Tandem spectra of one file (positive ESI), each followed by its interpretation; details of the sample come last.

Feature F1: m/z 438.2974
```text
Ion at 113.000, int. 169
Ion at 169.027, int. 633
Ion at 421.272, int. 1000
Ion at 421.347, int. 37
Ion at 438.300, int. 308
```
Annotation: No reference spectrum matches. Ranked ion formulas (unconfirmed): C21H45NO6P+ 0.77; C26H41NNaO3+ 0.17. If C21H45NO6P+: fragment formulas: 421.272 C21H42O6P+, 169.027 C4H10O5P+, 113.000 CH6O4P+. Precursor loses NH3 to 421.272. It comes off at 3.3 min.

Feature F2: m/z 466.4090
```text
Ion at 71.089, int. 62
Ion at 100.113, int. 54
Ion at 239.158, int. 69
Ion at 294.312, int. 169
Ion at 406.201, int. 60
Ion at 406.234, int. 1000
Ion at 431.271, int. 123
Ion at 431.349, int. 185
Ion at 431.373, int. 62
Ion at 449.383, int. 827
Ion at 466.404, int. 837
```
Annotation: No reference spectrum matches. No confident formula. Precursor loses NH3 to 449.383. Low-mass fragments fit 100.113 C6H14N+. It comes off at 3.1 min.

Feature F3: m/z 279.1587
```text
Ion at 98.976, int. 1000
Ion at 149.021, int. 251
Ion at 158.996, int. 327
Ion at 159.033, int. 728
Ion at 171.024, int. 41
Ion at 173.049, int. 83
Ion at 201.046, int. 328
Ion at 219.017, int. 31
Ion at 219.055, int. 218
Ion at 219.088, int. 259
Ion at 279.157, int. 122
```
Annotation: Probably not a sample metabolite as such: calcium adduct ion, CaC10H27N2O4+. Estimated probability 0.73. It comes off at 3.5 min.

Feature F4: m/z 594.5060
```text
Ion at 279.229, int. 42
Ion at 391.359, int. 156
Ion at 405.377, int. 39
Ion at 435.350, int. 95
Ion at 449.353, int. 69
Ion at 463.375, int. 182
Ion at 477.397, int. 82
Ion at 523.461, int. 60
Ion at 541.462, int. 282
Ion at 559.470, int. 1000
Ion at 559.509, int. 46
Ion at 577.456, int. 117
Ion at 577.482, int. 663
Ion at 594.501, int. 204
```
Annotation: Likely formula C36H64O5 ([M+NH4]+, ion C36H68NO5+). It comes off at 3.1 min.

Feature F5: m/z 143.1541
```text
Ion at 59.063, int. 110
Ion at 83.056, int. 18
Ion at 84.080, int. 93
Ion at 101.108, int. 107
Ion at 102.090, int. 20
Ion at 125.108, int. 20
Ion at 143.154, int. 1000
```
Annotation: Likely formula C8H18N2 ([M+H]+, ion C8H19N2+). Class: Organonitrogen compounds. Estimated probability 0.87. It comes off at 3.0 min.
Assigned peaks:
  84.080: C5H10N+ loss of C3H9N
  101.108: C5H13N2+ loss of C3H6
  143.154: C8H19N2+ precursor
Possible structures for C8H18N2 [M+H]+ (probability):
  N,N'-di(propan-2-yl)ethene-1,2-diamine, CC(C)NC=CNC(C)C 6%
  N,N'-di(propan-2-yl)ethanimidamide, CC(=NC(C)C)NC(C)C 6%
  something else 88%

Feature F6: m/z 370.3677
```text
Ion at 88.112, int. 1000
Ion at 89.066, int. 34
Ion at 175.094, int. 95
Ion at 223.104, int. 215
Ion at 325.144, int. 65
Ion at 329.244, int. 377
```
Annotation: Ion formula probably C23H48NO2+. Estimated probability 0.70. It comes off at 3.0 min.
Assigned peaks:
  88.112: C5H14N+

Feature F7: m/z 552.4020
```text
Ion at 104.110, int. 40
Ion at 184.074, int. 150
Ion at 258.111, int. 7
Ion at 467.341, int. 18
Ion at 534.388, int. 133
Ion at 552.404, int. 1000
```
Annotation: Tentatively the lipid LPC 20:0 (C28H58NO7P, [M+H]+). It comes off at 3.3 min.

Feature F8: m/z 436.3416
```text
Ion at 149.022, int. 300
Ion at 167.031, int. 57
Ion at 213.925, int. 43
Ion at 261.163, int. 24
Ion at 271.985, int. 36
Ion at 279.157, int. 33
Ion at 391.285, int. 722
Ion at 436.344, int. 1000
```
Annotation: [M+NH4]+ of C26H42O4; a weak lead is Diisononyl phthalate, CC(C)CCCCCCOC(=O)c1ccccc1C(=O)OCCCCCCC(C)C or something close to it. Class: Benzene and substituted derivatives. This scan alone may not settle the call. Estimated probability 0.53. It comes off at 3.4 min.
Assigned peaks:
  391.285: C24H39O4+ loss of C2H7N
  436.344: C26H46NO4+ precursor
Possible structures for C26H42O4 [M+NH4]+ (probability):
  Diisononyl phthalate, CC(C)CCCCCCOC(=O)c1ccccc1C(=O)OCCCCCCC(C)C 37%
  Dinonyl phthalate, CCCCCCCCCOC(=O)c1ccccc1C(=O)OCCCCCCCCC 6%
  Di(2,6-dimethyl-4-heptyl) phthalate, CC(C)CC(CC(C)C)OC(=O)c1ccccc1C(=O)OC(CC(C)C)CC(C)C 4%
  Octyl decyl phthalate, CCCCCCCCCCOC(=O)c1ccccc1C(=O)OCCCCCCCC 4%
  2-octadecoxycarbonylbenzoic acid, CCCCCCCCCCCCCCCCCCOC(=O)c1ccccc1C(=O)O 3%
  something else 46%

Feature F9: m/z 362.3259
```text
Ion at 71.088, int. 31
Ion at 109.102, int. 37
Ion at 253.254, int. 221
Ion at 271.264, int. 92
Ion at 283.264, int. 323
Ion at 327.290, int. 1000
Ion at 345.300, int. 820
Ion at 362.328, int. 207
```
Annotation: Probably MG 17:0, C20H40O4, as [M+NH4]+. Estimated probability 0.82. It comes off at 3.1 min.
Assigned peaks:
  253.254: C17H33O+
  271.264: C17H35O2+ loss of C3H9NO2
  283.264: C18H35O2+ loss of C2H9NO2
  327.290: C20H39O3+ loss of H2O + NH3
  345.300: C20H41O4+ loss of NH3
  362.328: C20H44NO4+ precursor

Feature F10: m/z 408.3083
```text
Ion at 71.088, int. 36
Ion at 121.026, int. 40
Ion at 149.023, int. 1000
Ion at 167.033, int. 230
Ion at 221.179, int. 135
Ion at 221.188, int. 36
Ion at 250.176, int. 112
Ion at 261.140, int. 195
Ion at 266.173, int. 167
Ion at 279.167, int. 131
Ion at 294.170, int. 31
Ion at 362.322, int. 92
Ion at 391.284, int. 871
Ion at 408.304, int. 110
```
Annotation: Likely formula C24H38O4 ([M+NH4]+, ion C24H42NO4+). It comes off at 3.3 min.

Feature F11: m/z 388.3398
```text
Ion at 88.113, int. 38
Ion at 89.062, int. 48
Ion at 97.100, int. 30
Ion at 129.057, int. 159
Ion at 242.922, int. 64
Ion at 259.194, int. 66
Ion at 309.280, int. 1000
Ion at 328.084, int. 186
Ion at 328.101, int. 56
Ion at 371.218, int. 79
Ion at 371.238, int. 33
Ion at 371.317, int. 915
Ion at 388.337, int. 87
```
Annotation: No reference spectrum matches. Ranked ion formulas (unconfirmed): C22H46NO4+ 0.73. If C22H46NO4+: fragment formulas: 371.317 C22H43O4+, 309.280 C20H37O2+. Precursor loses NH3 to 371.317. It comes off at 3.5 min.

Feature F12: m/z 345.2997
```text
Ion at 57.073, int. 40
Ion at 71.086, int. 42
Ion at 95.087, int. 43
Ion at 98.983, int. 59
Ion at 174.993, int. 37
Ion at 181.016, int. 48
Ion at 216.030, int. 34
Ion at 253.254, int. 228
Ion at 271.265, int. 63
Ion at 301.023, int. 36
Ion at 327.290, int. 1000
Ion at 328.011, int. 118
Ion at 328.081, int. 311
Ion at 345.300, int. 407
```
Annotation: Likely formula C20H40O4 ([M+H]+, ion C20H41O4+). This scan alone may not settle the call. Estimated probability 0.85. It comes off at 3.2 min.
Assigned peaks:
  71.086: C5H11+
  95.087: C7H11+
  253.254: C17H33O+ loss of C3H8O3
  271.265: C17H35O2+ loss of C3H6O2
  327.290: C20H39O3+ loss of H2O
  345.300: C20H41O4+ precursor

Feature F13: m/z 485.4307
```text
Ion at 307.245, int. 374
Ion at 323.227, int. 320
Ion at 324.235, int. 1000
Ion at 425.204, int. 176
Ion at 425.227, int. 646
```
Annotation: Ion formula probably C28H57N2O4+. This scan alone may not settle the call. It comes off at 3.1 min.

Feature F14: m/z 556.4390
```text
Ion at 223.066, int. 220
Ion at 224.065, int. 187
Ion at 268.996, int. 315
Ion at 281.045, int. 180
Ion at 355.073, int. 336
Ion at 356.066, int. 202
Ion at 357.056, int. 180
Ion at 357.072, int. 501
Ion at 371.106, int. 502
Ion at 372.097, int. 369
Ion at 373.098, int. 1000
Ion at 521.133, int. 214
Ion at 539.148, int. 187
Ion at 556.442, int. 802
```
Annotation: Ion formula probably C28H62NO9+. This scan alone may not settle the call. Much of the strong signal is not assigned to this ion. It comes off at 3.0 min.

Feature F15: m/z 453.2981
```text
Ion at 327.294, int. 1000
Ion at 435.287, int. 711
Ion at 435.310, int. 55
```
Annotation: Ion formula probably C22H46O7P+. Another ion of the same compound would help confirm this. It comes off at 3.2 min.

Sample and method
Run type: pooled QC
Method: QTOF positive mode
Title: Metabolomics Workbench ST000777 - GNPS - Metabolic Adaptations to Chronic and Acute Exercise in Overweight Adults (ATX-Study) preliminary data
Tags: Metabolomics Workbench, ST000777, MS analysis
